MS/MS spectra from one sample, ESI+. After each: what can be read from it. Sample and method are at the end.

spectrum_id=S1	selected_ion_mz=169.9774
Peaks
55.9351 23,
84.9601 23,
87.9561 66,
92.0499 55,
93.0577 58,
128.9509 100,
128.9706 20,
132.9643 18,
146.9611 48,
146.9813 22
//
Reads as inorganic or metal-containing ion. tR 2.5 min.

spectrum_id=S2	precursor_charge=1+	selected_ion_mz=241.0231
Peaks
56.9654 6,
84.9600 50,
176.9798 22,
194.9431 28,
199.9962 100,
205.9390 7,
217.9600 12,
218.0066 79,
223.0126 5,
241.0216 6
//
Probably not a sample metabolite as such: calcium adduct ion, CaC6H12NO5Na+. tR 4.2 min.

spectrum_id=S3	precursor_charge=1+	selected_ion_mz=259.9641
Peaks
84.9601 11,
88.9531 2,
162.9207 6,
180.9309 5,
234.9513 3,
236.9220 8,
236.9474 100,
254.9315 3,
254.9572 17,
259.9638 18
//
Reads as inorganic or metal-containing ion. tR 2.1 min.

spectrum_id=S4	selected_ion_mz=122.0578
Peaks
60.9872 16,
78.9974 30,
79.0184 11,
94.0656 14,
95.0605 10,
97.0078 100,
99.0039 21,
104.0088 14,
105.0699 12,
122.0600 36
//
No confident match or formula. tR 0.4 min.

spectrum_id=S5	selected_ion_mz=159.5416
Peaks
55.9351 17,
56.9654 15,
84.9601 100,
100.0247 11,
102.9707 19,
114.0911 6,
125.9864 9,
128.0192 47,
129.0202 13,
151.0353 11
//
No confident match or formula. tR 4.2 min.

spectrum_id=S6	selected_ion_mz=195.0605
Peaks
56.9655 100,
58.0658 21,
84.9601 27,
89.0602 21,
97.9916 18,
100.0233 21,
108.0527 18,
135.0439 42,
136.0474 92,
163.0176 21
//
Unassigned. tR 3.7 min.

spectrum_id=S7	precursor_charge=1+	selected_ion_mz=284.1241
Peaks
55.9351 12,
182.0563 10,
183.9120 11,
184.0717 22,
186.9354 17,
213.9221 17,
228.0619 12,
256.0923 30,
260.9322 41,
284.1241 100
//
Mass differences fit C2H4 to 256.0923, C4H8 to 228.0619. tR 0.6 min.

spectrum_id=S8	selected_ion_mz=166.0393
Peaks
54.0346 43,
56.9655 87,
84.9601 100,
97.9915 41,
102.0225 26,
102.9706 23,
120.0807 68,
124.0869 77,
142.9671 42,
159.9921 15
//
Probably not a sample metabolite as such: calcium adduct ion, CaC4H11N2ONa+. tR 4.2 min.

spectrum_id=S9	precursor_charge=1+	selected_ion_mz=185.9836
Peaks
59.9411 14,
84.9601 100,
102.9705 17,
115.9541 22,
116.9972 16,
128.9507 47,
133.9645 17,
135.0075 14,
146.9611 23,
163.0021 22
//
Reads as inorganic or metal-containing ion. tR 0.3 min.

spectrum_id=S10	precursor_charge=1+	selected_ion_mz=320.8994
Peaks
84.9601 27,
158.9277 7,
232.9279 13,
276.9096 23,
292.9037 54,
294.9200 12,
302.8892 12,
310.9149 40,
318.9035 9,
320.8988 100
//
Reads as inorganic or metal-containing ion. tR 1.3 min.

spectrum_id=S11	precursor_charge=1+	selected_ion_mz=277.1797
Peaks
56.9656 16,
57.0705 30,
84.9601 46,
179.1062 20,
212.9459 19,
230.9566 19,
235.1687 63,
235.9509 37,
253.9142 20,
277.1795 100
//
Mass differences fit C2H2O to 235.1687. Low-mass fragments fit 57.0705 C4H9+. tR 2.4 min.

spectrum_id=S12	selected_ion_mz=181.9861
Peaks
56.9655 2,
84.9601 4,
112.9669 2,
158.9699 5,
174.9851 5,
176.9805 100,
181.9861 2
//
Reads as inorganic or metal-containing ion. tR 2.9 min.

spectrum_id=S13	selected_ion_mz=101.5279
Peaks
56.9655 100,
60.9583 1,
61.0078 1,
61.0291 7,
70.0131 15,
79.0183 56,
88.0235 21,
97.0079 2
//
Not annotated. tR 1.1 min.

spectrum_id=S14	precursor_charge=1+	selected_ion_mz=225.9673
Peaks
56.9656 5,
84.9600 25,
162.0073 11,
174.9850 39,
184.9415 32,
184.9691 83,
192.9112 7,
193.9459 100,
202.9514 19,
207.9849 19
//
Reads as inorganic or metal-containing ion. tR 3.6 min.

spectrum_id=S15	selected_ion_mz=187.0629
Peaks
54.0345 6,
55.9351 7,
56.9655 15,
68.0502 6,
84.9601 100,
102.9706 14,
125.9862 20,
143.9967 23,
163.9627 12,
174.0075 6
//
Probably not a sample metabolite as such: calcium adduct ion, CaC5H13N3O2+. tR 4.6 min.

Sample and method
MS platform: Q Exactive Plus
Material: backyard soil
Extract: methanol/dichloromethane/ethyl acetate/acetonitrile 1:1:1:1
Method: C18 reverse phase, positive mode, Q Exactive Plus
Setting: city: Rural Hall
State: NC
Study: Universtiy of Oklahoma USA soils 2019
Tags: soil, citizen science
